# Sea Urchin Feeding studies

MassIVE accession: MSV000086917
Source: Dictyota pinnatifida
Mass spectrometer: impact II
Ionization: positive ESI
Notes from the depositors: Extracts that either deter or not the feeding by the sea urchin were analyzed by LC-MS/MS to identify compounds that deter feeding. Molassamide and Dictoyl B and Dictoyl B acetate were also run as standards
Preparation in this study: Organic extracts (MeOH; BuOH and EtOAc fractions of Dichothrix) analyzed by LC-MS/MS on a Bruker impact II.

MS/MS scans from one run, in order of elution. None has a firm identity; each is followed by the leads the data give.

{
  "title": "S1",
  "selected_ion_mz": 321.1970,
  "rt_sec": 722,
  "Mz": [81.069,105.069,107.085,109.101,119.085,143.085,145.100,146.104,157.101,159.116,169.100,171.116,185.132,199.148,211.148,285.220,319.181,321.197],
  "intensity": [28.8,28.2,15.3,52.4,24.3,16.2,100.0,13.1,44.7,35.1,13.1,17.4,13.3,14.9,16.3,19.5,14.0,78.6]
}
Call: Neutral losses: HCl to 285.220. By mass alone: 119.085 C9H11+, 109.101 C8H13+, 107.085 C8H11+, 105.069 C8H9+, 81.069 C6H9+. Tentative formulas, best first: C20H30ClO+ (score 0.26, explains 92%); C21H25N2O+ (score 0.13, explains 84%). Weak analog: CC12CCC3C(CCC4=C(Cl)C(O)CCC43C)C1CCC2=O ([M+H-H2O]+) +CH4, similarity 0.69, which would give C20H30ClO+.

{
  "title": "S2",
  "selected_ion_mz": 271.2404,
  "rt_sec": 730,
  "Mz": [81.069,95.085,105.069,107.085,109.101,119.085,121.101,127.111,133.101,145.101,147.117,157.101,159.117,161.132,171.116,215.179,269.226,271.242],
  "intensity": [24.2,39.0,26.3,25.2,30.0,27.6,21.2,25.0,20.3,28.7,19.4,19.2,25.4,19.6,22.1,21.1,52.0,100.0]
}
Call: Ion formula C20H31+; adduct and structure open. (p = 1.00).
Peak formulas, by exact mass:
  81.069 = C6H9+ (loss of C14H22)
  95.085 = C7H11+ (loss of C13H20)
  105.069 = C8H9+ (loss of C12H22)
  107.085 = C8H11+ (loss of C12H20)
  109.101 = C8H13+ (loss of C12H18)
  119.085 = C9H11+ (loss of C11H20)
  161.132 = C12H17+ (loss of C8H14)
  215.179 = C16H23+ (loss of C4H8)
  271.242 = precursor

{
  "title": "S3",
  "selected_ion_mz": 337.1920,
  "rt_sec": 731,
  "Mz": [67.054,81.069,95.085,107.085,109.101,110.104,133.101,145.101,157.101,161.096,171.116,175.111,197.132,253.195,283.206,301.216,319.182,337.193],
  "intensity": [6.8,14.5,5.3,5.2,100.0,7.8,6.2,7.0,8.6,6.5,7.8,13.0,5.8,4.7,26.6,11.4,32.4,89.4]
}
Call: By mass alone: 109.101 C8H13+, 107.085 C8H11+, 95.085 C7H11+, 81.069 C6H9+, 67.054 C5H7+. Tentative formulas, best first: C20H30ClO2+ (score 0.43, explains 89%).

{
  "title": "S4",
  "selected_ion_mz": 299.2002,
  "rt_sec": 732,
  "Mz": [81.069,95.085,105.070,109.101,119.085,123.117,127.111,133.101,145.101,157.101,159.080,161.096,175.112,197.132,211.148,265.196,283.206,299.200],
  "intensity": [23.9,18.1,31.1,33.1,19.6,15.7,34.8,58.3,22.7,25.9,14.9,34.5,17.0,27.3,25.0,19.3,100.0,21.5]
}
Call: Ion formula C20H27O2+; adduct and structure open. (p = 1.00).
Peak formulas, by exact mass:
  81.069 = C6H9+
  95.085 = C7H11+
  105.070 = C8H9+ (loss of C12H18O2)
  109.101 = C8H13+ (loss of C12H14O2)
  119.085 = C9H11+ (loss of C11H16O2)
  123.117 = C9H15+ (loss of C11H12O2)
  159.080 = C11H11O+ (loss of C9H16O)
  161.096 = C11H13O+ (loss of C9H14O)
  175.112 = C12H15O+ (loss of C8H12O)
  299.200 = precursor

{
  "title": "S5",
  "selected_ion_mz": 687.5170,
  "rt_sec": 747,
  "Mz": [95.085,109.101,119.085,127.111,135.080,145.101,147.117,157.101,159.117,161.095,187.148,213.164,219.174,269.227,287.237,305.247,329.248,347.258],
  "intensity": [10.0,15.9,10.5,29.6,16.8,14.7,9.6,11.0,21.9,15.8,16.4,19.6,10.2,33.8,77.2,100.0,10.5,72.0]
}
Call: Tentative formulas, best first: C42H71O7+ (score 0.71, explains 100%). The first would be C42H70O7 as [M+H]+. Under C42H71O7+: peaks explained: 347.258 C22H35O3+, 329.248 C22H33O2+, 305.247 C20H33O2+, 287.237 C20H31O+, 269.227 C20H29+, 219.174 C15H23O+, 213.164 C16H21+, 161.095 C11H13O+, 135.080 C9H11O+, 119.085 C9H11+, 109.101 C8H13+, 95.085 C7H11+.

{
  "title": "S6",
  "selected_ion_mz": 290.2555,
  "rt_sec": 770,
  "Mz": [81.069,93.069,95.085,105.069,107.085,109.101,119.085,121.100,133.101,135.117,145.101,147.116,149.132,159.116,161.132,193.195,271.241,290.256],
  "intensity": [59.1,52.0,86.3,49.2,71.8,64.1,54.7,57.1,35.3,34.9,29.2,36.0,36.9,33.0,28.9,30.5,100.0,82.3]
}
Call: Likely formula C20H34O2 ([M+H-H2O]+, ion C20H33O+). The selected precursor is its M+1 isotope peak. (p = 0.72)

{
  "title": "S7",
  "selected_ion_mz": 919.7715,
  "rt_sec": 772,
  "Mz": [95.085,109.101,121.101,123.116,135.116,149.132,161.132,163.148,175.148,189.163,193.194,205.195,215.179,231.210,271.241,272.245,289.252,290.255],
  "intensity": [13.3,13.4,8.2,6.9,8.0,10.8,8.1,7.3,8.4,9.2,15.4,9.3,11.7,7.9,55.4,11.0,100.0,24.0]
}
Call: By mass alone: 163.148 C12H19+, 161.132 C12H17+, 149.132 C11H17+, 135.116 C10H15+, 123.116 C9H15+, 109.101 C8H13+, 95.085 C7H11+.

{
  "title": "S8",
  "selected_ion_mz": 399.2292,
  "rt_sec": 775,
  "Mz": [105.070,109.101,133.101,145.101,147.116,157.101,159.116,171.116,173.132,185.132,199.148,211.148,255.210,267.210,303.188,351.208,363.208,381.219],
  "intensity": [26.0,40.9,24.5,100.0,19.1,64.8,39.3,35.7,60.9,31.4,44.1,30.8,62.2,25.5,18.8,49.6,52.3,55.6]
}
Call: Neutral losses: H2O to 381.219, 2 H2O to 363.208. By mass alone: 109.101 C8H13+, 105.070 C8H9+. Tentative formulas, best first: C21H36O5P+ (score 0.44, explains 100%); C20H35N2O4S+ (score 0.23, explains 96%).
